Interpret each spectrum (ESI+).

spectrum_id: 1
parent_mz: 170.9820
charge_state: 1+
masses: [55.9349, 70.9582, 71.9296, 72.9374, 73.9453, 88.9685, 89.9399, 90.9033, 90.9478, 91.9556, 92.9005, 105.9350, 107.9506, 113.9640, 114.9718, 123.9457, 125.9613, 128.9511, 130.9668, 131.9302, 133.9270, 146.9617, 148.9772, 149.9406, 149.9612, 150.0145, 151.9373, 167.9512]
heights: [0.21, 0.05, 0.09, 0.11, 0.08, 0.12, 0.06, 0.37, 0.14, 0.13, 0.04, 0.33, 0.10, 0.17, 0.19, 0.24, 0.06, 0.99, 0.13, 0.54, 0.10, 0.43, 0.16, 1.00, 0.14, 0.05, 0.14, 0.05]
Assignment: Likely inorganic or metal-containing ion. Confidence 0.80. Observed at 27 s.

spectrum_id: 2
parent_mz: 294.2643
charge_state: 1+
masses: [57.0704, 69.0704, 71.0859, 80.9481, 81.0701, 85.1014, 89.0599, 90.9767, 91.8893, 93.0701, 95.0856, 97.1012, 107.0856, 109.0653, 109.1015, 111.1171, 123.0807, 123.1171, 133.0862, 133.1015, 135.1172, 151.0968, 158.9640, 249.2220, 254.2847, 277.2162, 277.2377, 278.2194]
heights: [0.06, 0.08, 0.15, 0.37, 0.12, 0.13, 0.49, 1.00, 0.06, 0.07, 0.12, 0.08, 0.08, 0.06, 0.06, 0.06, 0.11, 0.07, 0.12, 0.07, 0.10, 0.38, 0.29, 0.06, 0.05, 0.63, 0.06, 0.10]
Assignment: Likely formula C15H32O4 ([M+NH4]+, ion C15H36NO4+). Some main peaks are unassigned, so the spectrum may be mixed. Observed at 303 s.

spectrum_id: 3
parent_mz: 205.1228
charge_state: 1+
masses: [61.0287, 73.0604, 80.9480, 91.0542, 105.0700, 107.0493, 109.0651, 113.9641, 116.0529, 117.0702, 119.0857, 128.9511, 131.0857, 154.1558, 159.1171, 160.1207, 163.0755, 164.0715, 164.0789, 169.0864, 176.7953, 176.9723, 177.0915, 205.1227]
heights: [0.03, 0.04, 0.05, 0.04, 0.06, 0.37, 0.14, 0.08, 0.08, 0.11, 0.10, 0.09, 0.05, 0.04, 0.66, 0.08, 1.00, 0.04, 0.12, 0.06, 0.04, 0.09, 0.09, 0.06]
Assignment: Likely 2-Hydroxyibuprofen, CC(C(=O)O)c1ccc(CC(C)(C)O)cc1 (C13H18O3, [M+H-H2O]+). Confidence 0.90. Observed at 202 s.
Fragment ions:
  91.0542: C7H7+ benzyl/tropylium
  105.0700: C8H9+
  107.0493: C7H7O+ (C6H10O lost)
  109.0651: C7H9O+ (C6H8O lost)
  117.0702: C9H9+ (C4H8O2 lost)
  119.0857: C9H11+ (C4H6O2 lost)
  131.0857: C10H11+ (C3H6O2 lost)
  159.1171: C12H15+ (CH2O2 lost)
  163.0755: C10H11O2+ (C3H6 lost)
  177.0915: C11H13O2+ (C2H4 lost)
  205.1227: C13H17O2+ (precursor)
Ranked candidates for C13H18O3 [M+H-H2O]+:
  2-Hydroxyibuprofen, CC(C(=O)O)c1ccc(CC(C)(C)O)cc1, p=0.90
  1-Hydroxyibuprofen, CC(C(=O)O)c1ccc(C(O)C(C)C)cc1, p=0.03
  not listed, p=0.07

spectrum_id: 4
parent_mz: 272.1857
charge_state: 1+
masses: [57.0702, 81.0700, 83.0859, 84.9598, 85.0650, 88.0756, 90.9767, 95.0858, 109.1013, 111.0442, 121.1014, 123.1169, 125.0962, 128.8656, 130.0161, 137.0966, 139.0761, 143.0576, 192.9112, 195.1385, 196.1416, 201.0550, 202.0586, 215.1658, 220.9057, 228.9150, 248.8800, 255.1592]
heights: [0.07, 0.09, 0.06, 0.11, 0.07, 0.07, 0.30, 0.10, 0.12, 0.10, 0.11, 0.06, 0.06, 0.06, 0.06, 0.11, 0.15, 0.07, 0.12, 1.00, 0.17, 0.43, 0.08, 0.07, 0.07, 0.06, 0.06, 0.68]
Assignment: Ion formula probably C14H26NO4+. Confidence 0.85. Observed at 253 s.
Fragment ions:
  57.0702: C4H9+
  81.0700: C6H9+
  83.0859: C6H11+
  85.0650: C5H9O+
  95.0858: C7H11+
  109.1013: C8H13+
  111.0442: C6H7O2+
  121.1014: C9H13+
  123.1169: C9H15+
  125.0962: C8H13O+
  137.0966: C9H13O+
  139.0761: C8H11O2+
  195.1385: C12H19O2+ (C2H7NO2 lost)
  255.1592: C14H23O4+ (NH3 lost)

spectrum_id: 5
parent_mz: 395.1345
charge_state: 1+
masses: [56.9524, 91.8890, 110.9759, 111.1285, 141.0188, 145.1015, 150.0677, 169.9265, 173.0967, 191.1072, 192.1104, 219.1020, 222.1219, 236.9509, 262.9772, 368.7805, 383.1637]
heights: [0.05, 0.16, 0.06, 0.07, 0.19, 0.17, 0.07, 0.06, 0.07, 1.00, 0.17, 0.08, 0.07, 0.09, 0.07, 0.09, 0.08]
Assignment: Low-mass fragments fit 145.1015 C11H13+, 141.0188 C6H5O4+. Observed at 182 s.

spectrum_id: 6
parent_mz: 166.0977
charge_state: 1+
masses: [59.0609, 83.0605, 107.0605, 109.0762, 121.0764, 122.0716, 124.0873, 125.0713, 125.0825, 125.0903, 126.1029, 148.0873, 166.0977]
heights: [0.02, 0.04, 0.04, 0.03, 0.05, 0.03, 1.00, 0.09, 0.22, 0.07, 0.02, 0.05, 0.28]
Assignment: Likely formula C8H11N3O ([M+H]+, ion C8H12N3O+). Confidence 0.90. Observed at 495 s.
Fragment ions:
  83.0605: C4H7N2+ (C4H5NO lost)
  107.0605: C6H7N2+ (C2H5NO lost)
  121.0764: C7H9N2+ (CH3NO lost)
  124.0873: C6H10N3+ (C2H2O lost)
  125.0713: C6H9N2O+ (C2H3N lost)
  148.0873: C8H10N3+ (H2O lost)
  166.0977: C8H12N3O+ (precursor)
Ranked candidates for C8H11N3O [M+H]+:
  N-(2,5-dimethylpyrimidin-4-yl)acetamide, CC(=O)Nc1nc(C)ncc1C (in silico), p=0.09
  CC(=O)Nc1cnc(C)nc1C (in silico), p=0.04
  CC(=O)Nc1nc(C)cnc1C (in silico), p=0.04
  not listed, p=0.83

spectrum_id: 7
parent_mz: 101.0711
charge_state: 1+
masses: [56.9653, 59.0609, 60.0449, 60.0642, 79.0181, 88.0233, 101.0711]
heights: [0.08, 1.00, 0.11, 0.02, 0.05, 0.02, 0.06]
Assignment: Likely formula C4H8N2O ([M+H]+, ion C4H9N2O+). Confidence 0.79. Observed at 497 s.
Fragment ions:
  59.0609: C2H7N2+ (C2H2O lost)
  60.0449: C2H6NO+ (C2H3N lost)
  101.0711: C4H9N2O+ (precursor)
Ranked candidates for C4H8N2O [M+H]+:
  N-(1-aminoethenyl)acetamide, C=C(N)NC(C)=O, p=0.19
  N-(methyliminomethyl)acetamide, CN=CNC(C)=O, p=0.07
  not listed, p=0.74

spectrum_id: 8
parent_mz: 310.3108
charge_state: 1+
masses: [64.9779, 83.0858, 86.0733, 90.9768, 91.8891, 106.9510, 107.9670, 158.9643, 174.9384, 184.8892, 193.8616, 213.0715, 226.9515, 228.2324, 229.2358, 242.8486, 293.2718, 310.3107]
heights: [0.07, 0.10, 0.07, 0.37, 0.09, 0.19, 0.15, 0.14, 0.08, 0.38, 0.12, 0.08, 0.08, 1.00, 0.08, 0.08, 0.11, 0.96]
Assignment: [M+H]+ of C20H39NO; a weak lead is N-cyclohexyltetradecanamide, CCCCCCCCCCCCCC(=O)NC1CCCCC1 or something close to it. Observed at 417 s.

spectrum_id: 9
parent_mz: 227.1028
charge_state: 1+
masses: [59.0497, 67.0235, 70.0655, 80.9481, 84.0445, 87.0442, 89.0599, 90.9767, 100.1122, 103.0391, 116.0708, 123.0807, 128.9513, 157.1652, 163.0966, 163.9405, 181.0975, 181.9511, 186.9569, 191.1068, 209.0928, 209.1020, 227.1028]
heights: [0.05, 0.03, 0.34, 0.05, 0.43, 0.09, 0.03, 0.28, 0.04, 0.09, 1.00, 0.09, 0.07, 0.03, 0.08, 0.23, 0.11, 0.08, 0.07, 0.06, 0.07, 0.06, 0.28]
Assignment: [M+H]+ of C10H14N2O4; a weak lead is PyroGlu-Pro, O=C1CCC(C(=O)N2CCCC2C(=O)O)N1 or something close to it. Class: Carboxylic acids and derivatives. Confidence 0.52. Observed at 33 s.
Fragment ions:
  59.0497: C3H7O+
  70.0655: C4H8N+
  84.0445: C4H6NO+
  87.0442: C4H7O2+
  103.0391: C4H7O3+
  116.0708: C5H10NO2+
  123.0807: C8H11O+
  181.0975: C9H13N2O2+ (CH2O2 lost)
  209.0928: C10H13N2O3+ (H2O lost)
  227.1028: C10H15N2O4+ (precursor)
Ranked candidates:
  PyroGlu-Pro, O=C1CCC(C(=O)N2CCCC2C(=O)O)N1 as [M+H]+, p=0.14
  CC1=NC(C(=O)N2CCCC2C(=O)O)CO1 as [M+H]+, p=0.05
  Glu-Pro, NC(CCC(=O)O)C(=O)N1CCCC1C(=O)O as [M+H-H2O]+, p=0.05
  not listed, p=0.76

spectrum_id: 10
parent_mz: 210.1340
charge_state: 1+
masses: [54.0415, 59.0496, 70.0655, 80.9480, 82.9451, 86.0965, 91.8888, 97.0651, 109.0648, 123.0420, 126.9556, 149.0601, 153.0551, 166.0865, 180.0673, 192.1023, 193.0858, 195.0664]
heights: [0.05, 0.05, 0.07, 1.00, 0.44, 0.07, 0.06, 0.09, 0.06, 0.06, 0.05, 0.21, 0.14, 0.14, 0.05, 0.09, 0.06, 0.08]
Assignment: Low-mass fragments fit 86.0965 C5H12N+, 59.0496 C3H7O+. Observed at 24 s.

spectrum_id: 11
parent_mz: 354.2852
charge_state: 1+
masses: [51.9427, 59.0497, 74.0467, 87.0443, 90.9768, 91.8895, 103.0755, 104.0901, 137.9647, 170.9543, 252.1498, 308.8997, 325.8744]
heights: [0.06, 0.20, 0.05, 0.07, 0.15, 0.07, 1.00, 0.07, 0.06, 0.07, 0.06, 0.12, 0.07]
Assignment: Likely formula C17H36O6 ([M+NH4]+, ion C17H40NO6+). Confidence 0.82. Observed at 295 s.
Fragment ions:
  59.0497: C3H7O+
  87.0443: C4H7O2+
  103.0755: C5H11O2+
Ranked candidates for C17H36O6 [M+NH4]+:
  CCCCCCOCCOCCOCCOCCOCCOC, p=0.15
  not listed, p=0.85

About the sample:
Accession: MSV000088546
